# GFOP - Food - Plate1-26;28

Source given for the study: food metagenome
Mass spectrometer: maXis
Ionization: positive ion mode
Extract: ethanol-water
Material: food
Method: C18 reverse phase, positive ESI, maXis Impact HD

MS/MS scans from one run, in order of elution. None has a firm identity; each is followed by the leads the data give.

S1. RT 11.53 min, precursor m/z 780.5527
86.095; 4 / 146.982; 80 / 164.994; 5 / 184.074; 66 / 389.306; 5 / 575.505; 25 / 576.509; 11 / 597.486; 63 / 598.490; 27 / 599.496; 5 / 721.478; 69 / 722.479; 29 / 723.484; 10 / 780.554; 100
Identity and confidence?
A weak lead: PC 34:2, C42H80NO8P, [M+Na]+. Estimated probability 0.61.
Fragment ions: 780.554: C42H80NNaO8P+ (precursor); 721.478: C39H71NaO8P+; 575.505: C37H67O4+; 389.306: C25H41O3+; 146.982: C2H5NaO4P+

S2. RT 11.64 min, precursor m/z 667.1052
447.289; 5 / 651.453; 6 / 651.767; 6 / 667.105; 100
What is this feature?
Reads as inorganic or metal-containing ion. This scan alone may not settle the call. Estimated probability 0.63.

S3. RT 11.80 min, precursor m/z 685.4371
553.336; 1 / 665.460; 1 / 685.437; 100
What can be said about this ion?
Best ion formula, uncertain: C42H63NaO4P+. This ion alone may not settle the call.
